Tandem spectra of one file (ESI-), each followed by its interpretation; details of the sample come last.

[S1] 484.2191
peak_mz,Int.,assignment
61.9883,100,
106.0659,38,C7H8N-
145.9570,30,
391.0349,36,
Interpretation: Tentative composition C23H34NO10-. Collision energy 27.5.

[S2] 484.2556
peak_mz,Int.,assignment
59.0139,7,C2H3O2-
61.9884,100,
71.0139,2,
83.0507,4,C5H7O-
299.1664,3,
319.9199,2,
Interpretation: Tentative composition C24H38NO9-. Collision energy 27.5.

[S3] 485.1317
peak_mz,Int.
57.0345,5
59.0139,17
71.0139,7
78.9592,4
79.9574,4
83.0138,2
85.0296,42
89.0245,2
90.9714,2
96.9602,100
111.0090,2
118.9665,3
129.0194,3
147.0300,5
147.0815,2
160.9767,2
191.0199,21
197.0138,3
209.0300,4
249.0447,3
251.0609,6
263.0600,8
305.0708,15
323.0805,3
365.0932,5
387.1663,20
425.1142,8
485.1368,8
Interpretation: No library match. No formula scored well. Fragments with one fitting formula: 147.0300 C5H7O5-, 85.0296 C4H5O2-, 71.0139 C3H3O2-, 59.0139 C2H3O2-. Collision energy 27.5.

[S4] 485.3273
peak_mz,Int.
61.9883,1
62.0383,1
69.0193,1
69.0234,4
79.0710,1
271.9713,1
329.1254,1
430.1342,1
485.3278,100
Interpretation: Tentative composition C30H45O5-. Collision energy 27.5.

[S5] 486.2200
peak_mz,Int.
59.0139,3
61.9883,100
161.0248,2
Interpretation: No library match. Tentative formulas, best first: C19H36NO13- 0.72. Collision energy 27.5.

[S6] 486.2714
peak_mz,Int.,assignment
59.0139,9,C2H3O2-
61.9884,100,
71.0138,2,
135.0461,2,
Interpretation: Tentative composition C24H40NO9-. Collision energy 27.5.

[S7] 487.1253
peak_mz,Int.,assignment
59.0138,8,C2H3O2- acetate or sugar cross-ring ion
71.0139,68,C3H3O2-
75.0088,5,C2H3O3-
85.0296,5,C4H5O2-
99.0089,5,C4H3O3-
115.0039,49,C4H3O4- from *C(CC(=O)O)C(=O)O
133.0145,55,C4H5O5- from *OC(CC(=O)O)C(=O)O
239.0714,6,C15H11O3-
251.0715,15,C16H11O3-
263.0712,9,C17H11O3-
264.0801,5,
267.0666,32,C16H11O4-
279.0664,21,C17H11O4-
282.0898,16,C17H14O4-•
294.0539,8,
294.0898,8,
295.0617,10,C17H11O5-
297.1150,5,
307.0613,5,C18H11O5-
309.0772,10,C18H13O5-
322.0850,8,
323.0561,27,C18H11O6-
326.0800,11,C18H14O6-•
338.0800,23,C19H14O6-•
341.1030,72,C19H17O6-
342.1055,5,
353.1033,100,C20H17O6- from *C(=O)C=Cc1cc(OC)c2c(c1)C(CO)C(c1ccc(O)c(OC)c1)O2
354.1066,8,
Interpretation: Likely COc1cc(C2Oc3c(OC)cc(C=CC(=O)OC(CC(=O)O)C(=O)O)cc3C2CO)ccc1O (C24H24O11, [M-H]-). Collision energy 27.5.
Chance of each structure for C24H24O11 [M-H]-: 0.73 COc1cc(C2Oc3c(OC)cc(C=CC(=O)OC(CC(=O)O)C(=O)O)cc3C2CO)ccc1O; 0.27 something else

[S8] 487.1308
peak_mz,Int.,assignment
59.0138,22,C2H3O2-
61.9883,7,
69.0344,5,C4H5O-
71.0139,11,C3H3O2-
78.9589,5,
85.0294,8,C4H5O2-
97.0298,7,C5H5O2-
98.9939,8,
101.0094,6,
117.0044,9,
125.0097,7,C2H5O6-
141.0046,42,C2H5O7-
153.0046,9,C3H5O7-
155.0200,5,C3H7O7-
163.0398,4,C9H7O3-
167.0206,11,C4H7O7-
183.0153,7,C4H7O8-
201.0257,20,C4H9O9-
203.0230,8,
205.0354,6,C7H9O7-
221.0307,5,C7H9O8-
243.0362,14,C6H11O10-
247.0457,11,C9H11O8-
265.0561,10,C9H13O9-
345.0349,5,
367.0882,23,C13H19O12-
427.1095,100,C15H23O14- (C2H4O2 lost)
428.1121,10,
Interpretation: Tentative composition C17H27O16-. Collision energy 27.5.

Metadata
Species named by the depositors: Leonurus japonicus
Acquired on: Q Exactive
Title: Reference metabolome of Leonurus japonicus, several tissues, redundant spectra removed
